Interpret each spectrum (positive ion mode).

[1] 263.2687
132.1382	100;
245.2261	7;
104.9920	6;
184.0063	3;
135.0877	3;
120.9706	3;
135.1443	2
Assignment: Ion formula probably C14H35N2O2+. RT = 32.0 min.
Fragment ions: 132.1382 C7H18NO+

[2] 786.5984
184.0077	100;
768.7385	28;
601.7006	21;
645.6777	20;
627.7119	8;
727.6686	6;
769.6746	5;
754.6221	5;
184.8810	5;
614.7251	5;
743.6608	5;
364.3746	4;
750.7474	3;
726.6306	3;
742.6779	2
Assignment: Ion formula probably C44H85NO8P+. RT = 29.6 min

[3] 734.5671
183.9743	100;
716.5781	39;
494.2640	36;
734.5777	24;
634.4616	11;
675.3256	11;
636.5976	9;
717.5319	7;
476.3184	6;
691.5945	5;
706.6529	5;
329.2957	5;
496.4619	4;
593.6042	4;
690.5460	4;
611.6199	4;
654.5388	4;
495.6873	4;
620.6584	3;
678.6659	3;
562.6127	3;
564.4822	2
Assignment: Ion formula probably C40H81NO8P+. Some main peaks are unassigned, so the spectrum may be mixed. RT = 32.2 min

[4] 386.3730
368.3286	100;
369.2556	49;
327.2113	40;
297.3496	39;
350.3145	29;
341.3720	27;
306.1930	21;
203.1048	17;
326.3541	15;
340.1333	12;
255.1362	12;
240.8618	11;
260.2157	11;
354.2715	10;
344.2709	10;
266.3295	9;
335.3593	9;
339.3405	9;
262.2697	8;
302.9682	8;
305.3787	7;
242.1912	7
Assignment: Precursor loses C2H4O2 to 326.3541. RT = 27.8 min

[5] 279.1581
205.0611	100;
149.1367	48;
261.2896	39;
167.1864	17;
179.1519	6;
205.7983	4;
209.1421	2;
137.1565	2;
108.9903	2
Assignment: Ion formula probably C16H23O4+. A better scan would help confirm this. Some main peaks are unassigned, so the spectrum may be mixed. RT = 28.4 min

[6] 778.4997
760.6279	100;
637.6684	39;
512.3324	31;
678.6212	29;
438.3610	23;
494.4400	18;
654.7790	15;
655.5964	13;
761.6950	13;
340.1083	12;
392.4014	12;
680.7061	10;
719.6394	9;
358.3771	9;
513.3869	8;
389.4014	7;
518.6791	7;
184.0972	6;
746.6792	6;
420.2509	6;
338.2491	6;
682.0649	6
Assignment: Ion formula probably C43H73NO9P+. A better scan would help confirm this. Some main peaks are unassigned, so the spectrum may be mixed. RT = 31.1 min

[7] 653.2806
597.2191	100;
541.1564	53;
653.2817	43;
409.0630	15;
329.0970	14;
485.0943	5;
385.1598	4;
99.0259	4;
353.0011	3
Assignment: Precursor loses C4H8 to 597.2191. Candidate ion formulas, none certain: C36H40F3N2O6+ (score 0.37, explains 100%). RT = 28.0 min

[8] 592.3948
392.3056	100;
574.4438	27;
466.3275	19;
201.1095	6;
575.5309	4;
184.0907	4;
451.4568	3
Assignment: Ion formula probably C30H59NO8P+. Class: Glycerophospholipids. A better scan would help confirm this. RT = 27.7 min.
Fragment ions: 466.3275 C23H49NO6P+

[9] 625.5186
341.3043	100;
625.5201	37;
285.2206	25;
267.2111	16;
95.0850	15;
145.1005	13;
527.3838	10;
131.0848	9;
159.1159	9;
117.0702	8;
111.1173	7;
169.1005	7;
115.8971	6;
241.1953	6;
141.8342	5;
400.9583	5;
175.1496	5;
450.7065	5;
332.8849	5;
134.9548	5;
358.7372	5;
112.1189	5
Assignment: Ion formula probably C41H69O4+. RT = 32.9 min.
Fragment ions: 95.0850 C7H11+; 111.1173 C8H15+; 117.0702 C9H9+; 131.0848 C10H11+; 145.1005 C11H13+; 159.1159 C12H15+; 169.1005 C13H13+; 241.1953 C18H25+; 267.2111 C20H27+; 285.2206 C20H29O+; 341.3043 C21H41O3+; 625.5201 C41H69O4+ precursor

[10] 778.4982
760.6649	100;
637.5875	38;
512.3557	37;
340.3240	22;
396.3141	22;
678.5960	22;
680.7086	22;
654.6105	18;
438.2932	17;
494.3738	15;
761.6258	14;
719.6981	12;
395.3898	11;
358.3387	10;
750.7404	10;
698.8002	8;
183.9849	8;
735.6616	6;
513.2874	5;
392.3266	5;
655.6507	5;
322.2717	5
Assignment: Ion formula probably C43H73NO9P+. A better scan would help confirm this. Some main peaks are unassigned, so the spectrum may be mixed. RT = 33.3 min

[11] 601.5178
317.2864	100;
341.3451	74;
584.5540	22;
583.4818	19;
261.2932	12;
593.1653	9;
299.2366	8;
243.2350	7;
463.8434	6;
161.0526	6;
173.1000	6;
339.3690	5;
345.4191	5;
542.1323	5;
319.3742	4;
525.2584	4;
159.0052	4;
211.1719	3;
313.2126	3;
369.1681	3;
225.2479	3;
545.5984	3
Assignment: Ion formula probably C39H69O4+. Some main peaks are unassigned, so the spectrum may be mixed. RT = 31.2 min

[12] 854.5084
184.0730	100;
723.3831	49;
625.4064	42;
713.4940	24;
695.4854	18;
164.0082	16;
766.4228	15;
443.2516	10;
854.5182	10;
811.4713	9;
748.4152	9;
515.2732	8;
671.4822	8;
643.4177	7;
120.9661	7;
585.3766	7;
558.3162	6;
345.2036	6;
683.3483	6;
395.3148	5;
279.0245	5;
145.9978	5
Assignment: Ion formula probably C43H78NNaO12P+. This ion alone may not settle the call. RT = 31.8 min.
Fragment ions: 145.9978 C2H6NNaO3P+; 164.0082 C2H8NNaO4P+; 279.0245 C7H13NaO8P+; 515.2732 C24H45NaO8P+; 713.4940 C41H70NaO8+; 723.3831 C36H61NaO11P+; 766.4228 C38H66NNaO11P+ loss of C5H12O; 811.4713 C41H73NaO12P+ loss of C2H5N; 854.5182 C43H78NNaO12P+ precursor

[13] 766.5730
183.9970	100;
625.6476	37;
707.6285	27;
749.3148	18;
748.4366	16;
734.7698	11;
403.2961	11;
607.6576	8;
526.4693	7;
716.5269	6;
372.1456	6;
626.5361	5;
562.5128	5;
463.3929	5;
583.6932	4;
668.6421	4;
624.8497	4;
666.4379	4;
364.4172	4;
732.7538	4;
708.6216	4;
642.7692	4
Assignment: Ion formula probably C44H81NO7P+. Some main peaks are unassigned, so the spectrum may be mixed. RT = 30.2 min

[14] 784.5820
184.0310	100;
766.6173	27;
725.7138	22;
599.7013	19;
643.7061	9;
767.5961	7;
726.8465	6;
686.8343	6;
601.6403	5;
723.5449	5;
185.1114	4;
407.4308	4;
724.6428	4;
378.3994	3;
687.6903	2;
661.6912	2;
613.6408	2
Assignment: Tentatively the lipid PC 36:3 (C44H82NO8P, [M+H]+). RT = 32.7 min

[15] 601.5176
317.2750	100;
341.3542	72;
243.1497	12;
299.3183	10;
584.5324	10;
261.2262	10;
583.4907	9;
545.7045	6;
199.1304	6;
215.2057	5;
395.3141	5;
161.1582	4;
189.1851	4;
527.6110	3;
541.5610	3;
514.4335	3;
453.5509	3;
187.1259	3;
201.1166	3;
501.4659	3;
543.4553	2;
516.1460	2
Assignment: Ion formula probably C39H69O4+. Some main peaks are unassigned, so the spectrum may be mixed. RT = 33.6 min

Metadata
Organism: Papio anubis
Instrument: LTQ Orbitrap Velos (Thermo Scientific)
Preparation in this study: Lipid extraction from fetal left ventricle tissue; nanoACQUITY UPLC HSS T3 reverse-phase column, positive ESI, LTQ Orbitrap Velos, m/z 200-2000.
Sample metadata: material: fetal cardiac tissue
Data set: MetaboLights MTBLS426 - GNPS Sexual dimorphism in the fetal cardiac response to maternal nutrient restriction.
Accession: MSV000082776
